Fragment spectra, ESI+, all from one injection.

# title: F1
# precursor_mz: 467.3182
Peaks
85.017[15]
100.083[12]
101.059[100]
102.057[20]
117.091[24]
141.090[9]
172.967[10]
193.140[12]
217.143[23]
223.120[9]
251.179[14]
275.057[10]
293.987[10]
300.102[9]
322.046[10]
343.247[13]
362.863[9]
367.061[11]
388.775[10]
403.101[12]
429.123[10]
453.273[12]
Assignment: Best ion formula, uncertain: C23H47O9+. This scan alone may not settle the call. Estimated probability 0.72. tR 5.5 min.

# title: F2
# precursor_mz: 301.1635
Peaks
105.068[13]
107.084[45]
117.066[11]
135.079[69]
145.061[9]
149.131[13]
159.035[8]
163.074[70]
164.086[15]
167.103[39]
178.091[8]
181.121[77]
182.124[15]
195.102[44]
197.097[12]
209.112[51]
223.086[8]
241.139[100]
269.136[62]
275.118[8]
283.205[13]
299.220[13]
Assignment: Neutral losses: CH4O to 269.136. Likely formula C15H24O6 ([M+H]+, ion C15H25O6+). This scan alone may not settle the call. Estimated probability 0.91. tR 5.7 min.

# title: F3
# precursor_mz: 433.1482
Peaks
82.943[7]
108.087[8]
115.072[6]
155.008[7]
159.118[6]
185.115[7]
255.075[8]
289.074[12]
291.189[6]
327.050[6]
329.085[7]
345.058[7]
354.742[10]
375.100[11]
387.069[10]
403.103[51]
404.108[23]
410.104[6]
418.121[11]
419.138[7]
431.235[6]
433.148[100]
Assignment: Best ion formula, uncertain: C22H25O9+. tR 5.5 min.

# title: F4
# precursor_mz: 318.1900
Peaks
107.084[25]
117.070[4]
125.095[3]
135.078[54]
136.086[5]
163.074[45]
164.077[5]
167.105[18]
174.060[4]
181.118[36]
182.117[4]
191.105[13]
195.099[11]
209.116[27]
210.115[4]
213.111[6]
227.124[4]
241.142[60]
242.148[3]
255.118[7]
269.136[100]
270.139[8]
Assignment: Likely formula C15H24O6 ([M+NH4]+, ion C15H28NO6+). This scan alone may not settle the call. Estimated probability 0.92. tR 5.7 min.

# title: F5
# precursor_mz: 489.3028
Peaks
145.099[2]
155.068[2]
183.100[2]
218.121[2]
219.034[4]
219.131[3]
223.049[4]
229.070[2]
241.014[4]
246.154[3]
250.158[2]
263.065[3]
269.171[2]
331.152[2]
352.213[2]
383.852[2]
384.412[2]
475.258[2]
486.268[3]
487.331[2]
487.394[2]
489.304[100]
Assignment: The ion is C23H46NaO9+. This ion alone may not settle the call. tR 5.4 min.

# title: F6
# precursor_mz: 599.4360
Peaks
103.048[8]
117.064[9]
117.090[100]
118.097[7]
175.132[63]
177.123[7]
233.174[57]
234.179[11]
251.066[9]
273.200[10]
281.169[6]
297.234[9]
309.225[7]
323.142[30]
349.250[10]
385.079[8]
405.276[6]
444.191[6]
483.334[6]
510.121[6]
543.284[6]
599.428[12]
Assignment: Tentatively PPG (10), CC(O)COC(C)COC(C)COC(C)COC(C)COC(C)COC(C)COC(C)COC(C)COC(C)CO (C30H62O11, [M+H]+). Estimated probability 0.60. tR 5.8 min.
Ranked candidates for C30H62O11 [M+H]+: PPG (10), CC(O)COC(C)COC(C)COC(C)COC(C)COC(C)COC(C)COC(C)COC(C)COC(C)CO: 0.60; CC(O)COC(C)COC(C)COC(C)COC(C)COCC(C)OCC(C)OCC(C)OCC(C)OCC(C)O: 0.17; none of these: 0.23

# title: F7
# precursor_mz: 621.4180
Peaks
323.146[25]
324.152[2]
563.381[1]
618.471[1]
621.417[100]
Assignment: Tentatively PPG (10), CC(O)COC(C)COC(C)COC(C)COC(C)COC(C)COC(C)COC(C)COC(C)COC(C)CO (C30H62O11, [M+Na]+). This ion alone may not settle the call. Estimated probability 0.56. tR 5.8 min.

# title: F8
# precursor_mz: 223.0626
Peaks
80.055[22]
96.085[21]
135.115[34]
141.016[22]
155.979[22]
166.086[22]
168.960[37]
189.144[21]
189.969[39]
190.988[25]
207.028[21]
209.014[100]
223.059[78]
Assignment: Likely metal adduct ion. This scan alone may not settle the call. Estimated probability 0.71. tR 5.4 min.

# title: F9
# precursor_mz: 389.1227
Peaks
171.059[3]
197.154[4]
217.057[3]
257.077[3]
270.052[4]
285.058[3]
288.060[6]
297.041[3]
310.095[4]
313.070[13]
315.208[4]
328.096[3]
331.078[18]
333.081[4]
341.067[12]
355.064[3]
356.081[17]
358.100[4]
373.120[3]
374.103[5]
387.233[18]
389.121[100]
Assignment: [M+H]+ of C20H20O8; a weak lead is Artemetin, COc1ccc(-c2oc3cc(OC)c(OC)c(O)c3c(=O)c2OC)cc1OC or something close to it. tR 5.4 min.

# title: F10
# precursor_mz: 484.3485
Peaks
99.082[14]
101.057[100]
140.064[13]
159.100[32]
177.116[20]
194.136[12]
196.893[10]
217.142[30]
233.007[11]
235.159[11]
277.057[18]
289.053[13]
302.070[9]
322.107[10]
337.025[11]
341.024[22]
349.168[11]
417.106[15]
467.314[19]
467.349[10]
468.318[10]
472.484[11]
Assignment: Best ion formula, uncertain: C23H50NO9+. This ion alone may not settle the call. Some main peaks are unassigned, so the spectrum may be mixed. tR 5.5 min.

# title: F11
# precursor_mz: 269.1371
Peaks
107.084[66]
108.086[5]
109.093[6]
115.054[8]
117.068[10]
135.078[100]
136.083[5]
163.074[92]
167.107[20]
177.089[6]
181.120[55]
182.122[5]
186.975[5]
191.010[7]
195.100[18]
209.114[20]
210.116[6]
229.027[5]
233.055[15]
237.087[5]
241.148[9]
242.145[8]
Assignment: Neutral losses: C2H4O2 to 209.114, C6H10O5 to 107.084. Likely formula C14H20O5 ([M+H]+, ion C14H21O5+). This scan alone may not settle the call. Estimated probability 0.76. tR 5.7 min.

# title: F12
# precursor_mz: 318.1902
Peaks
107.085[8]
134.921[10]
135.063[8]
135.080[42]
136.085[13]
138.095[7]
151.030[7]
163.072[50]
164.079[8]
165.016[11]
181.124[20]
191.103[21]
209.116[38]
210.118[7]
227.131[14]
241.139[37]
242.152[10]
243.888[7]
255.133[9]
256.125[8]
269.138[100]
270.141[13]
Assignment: Likely formula C15H24O6 ([M+NH4]+, ion C15H28NO6+). This scan alone may not settle the call. Estimated probability 0.92. tR 5.7 min.

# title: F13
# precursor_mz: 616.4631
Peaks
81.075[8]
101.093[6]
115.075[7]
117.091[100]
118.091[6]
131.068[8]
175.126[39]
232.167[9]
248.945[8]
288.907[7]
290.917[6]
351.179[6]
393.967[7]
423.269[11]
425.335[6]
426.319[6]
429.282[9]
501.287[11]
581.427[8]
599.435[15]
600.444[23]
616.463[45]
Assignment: Neutral losses: NH3 to 599.435. [M+NH4]+ of C30H62O11; a weak lead is PPG (10), CC(O)COC(C)COC(C)COC(C)COC(C)COC(C)COC(C)COC(C)COC(C)COC(C)CO or something close to it. This ion alone may not settle the call. Estimated probability 0.57. tR 5.8 min.

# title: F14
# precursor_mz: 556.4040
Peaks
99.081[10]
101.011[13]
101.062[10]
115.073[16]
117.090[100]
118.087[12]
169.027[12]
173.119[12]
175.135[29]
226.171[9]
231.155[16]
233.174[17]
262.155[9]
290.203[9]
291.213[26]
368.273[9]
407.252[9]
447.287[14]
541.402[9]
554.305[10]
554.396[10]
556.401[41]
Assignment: Best ion formula, uncertain: C27H58NO10+. This ion alone may not settle the call. Estimated probability 0.57. tR 5.5 min.

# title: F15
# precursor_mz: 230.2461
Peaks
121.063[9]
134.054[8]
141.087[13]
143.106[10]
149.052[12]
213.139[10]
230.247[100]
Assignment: Best ion formula, uncertain: C14H32NO+. This scan alone may not settle the call. tR 5.9 min.

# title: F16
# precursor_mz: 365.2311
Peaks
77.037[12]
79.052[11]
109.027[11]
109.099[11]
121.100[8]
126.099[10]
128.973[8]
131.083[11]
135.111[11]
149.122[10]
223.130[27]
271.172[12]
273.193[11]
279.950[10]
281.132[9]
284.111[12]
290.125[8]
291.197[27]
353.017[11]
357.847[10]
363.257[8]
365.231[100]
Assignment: Best ion formula, uncertain: C21H33O5+. This scan alone may not settle the call. tR 5.9 min.

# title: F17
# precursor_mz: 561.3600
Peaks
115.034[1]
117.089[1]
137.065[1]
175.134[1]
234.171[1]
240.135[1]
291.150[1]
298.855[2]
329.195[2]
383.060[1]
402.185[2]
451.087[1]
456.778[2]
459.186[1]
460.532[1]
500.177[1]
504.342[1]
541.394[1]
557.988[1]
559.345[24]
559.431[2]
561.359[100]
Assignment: Best ion formula, uncertain: C27H54NaO10+. This ion alone may not settle the call. tR 5.5 min.

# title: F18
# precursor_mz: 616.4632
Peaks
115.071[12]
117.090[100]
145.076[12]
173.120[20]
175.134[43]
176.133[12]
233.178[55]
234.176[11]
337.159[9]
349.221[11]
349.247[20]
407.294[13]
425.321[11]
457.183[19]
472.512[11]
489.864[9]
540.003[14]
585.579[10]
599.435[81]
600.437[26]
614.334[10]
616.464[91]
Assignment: Neutral losses: NH3 to 599.435. Best ion formula, uncertain: C30H66NO11+. Estimated probability 0.61. tR 5.8 min.

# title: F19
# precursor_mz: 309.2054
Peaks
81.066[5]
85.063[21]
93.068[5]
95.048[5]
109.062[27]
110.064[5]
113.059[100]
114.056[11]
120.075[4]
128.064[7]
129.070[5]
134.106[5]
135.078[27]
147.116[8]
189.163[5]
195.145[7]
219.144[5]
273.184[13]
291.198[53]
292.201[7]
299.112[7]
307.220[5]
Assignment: Neutral losses: 2 H2O to 273.184. Best ion formula, uncertain: C18H29O4+. This scan alone may not settle the call. Estimated probability 0.89. tR 5.4 min.

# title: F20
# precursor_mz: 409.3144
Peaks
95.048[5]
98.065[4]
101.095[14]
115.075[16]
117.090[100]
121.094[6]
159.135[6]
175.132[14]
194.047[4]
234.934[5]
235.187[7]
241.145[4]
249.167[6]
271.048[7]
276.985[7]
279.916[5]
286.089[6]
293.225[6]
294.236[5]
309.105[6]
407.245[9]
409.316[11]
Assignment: Best ion formula, uncertain: C21H45O7+. Estimated probability 0.59. tR 5.9 min.
Ranked candidates for C21H44O7 [M+H]+: CC(O)COC(C)COC(C)COC(C)COC(C)COC(C)COC(C)C (in silico): 0.11; none of these: 0.89

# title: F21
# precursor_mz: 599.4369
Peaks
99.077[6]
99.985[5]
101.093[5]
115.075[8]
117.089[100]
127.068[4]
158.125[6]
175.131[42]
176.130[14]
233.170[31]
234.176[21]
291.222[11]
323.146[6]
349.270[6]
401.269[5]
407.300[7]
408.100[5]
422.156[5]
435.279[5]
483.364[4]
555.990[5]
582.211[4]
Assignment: The ion is C30H63O11+. Some main peaks are unassigned, so the spectrum may be mixed. tR 5.8 min.

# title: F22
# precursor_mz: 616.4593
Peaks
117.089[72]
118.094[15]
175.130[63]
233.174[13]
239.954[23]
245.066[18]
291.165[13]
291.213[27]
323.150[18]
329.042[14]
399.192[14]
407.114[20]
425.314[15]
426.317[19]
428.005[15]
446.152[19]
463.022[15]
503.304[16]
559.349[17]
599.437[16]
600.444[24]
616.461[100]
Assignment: Best ion formula, uncertain: C30H66NO11+. This ion alone may not settle the call. tR 5.8 min.

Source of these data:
Organism: Citrus sinensis
Instrument: maXis 4G
Study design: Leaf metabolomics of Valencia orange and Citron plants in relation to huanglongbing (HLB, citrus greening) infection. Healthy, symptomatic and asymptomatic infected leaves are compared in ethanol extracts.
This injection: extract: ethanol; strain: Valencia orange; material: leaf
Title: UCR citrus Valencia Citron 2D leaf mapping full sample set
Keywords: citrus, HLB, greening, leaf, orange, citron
